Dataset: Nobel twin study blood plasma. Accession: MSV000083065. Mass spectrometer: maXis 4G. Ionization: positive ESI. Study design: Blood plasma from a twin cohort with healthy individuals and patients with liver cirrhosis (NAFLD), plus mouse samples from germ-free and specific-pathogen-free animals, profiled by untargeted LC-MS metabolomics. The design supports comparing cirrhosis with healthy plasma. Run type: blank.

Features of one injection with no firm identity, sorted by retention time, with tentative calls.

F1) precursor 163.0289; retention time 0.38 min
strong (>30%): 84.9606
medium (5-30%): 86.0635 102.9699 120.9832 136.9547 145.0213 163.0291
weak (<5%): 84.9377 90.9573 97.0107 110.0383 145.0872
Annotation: Likely inorganic or metal-containing ion.

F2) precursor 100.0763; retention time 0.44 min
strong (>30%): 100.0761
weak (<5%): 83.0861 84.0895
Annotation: Composition C5H10NO+; not identified further. This scan alone may not settle the call.

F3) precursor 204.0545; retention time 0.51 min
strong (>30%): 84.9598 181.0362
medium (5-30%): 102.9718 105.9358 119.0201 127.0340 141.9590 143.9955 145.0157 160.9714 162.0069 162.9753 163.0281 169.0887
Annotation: Not annotated.

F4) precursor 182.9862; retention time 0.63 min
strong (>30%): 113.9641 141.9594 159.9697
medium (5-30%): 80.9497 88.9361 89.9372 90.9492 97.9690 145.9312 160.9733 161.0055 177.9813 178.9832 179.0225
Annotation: Likely inorganic or metal-containing ion.

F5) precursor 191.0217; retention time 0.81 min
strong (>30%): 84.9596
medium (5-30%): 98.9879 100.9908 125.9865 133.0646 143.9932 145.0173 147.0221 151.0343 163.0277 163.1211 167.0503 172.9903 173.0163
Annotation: Neutral losses: CO to 163.0277, CH2O2 to 145.0173.

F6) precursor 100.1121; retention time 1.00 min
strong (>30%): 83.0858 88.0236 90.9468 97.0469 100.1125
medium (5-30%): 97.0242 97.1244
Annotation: Composition C6H14N+; not identified further.

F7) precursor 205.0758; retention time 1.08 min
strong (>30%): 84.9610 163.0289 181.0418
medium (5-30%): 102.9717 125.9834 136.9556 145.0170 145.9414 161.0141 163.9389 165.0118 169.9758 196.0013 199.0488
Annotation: Neutral losses: C3H6 to 163.0289.

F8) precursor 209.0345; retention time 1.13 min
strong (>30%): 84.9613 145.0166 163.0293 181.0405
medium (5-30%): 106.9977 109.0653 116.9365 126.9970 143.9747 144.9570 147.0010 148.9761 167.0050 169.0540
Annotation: Neutral losses: CO to 181.0405, CH2O2 to 163.0293.

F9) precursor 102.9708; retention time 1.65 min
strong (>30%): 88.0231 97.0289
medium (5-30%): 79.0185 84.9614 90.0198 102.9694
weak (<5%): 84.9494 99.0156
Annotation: Unknown.

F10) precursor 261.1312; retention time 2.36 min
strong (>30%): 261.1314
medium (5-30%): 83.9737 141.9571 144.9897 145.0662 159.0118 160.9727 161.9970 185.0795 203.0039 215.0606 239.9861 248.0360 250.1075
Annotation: Ion formula probably C10H22NaO6+. This ion alone may not settle the call.

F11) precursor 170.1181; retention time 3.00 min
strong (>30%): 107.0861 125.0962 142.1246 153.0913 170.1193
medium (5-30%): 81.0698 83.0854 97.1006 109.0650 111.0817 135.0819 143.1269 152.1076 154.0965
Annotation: Neutral losses: NH3 to 153.0913, H2O to 152.1076, H2O + NH3 to 135.0819, CH3NO to 125.0962.

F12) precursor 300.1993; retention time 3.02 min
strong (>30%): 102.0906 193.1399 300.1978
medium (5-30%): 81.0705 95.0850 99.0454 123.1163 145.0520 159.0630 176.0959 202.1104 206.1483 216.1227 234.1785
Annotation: Unassigned.

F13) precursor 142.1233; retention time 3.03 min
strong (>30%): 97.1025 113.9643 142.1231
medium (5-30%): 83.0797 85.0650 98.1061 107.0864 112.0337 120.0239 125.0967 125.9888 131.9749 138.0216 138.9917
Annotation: Composition C8H16NO+; not identified further. Possibly formed in the source.

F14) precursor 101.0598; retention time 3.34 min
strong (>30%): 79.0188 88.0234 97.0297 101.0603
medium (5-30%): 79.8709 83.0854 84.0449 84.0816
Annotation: Ion formula probably C5H9O2+. This scan alone may not settle the call. Some main peaks are unassigned, so the spectrum may be mixed.

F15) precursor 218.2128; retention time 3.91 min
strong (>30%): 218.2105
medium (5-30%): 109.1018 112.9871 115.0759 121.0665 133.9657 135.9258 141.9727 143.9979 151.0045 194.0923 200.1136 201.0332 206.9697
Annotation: Ion formula probably C12H28NO2+. This scan alone may not settle the call.
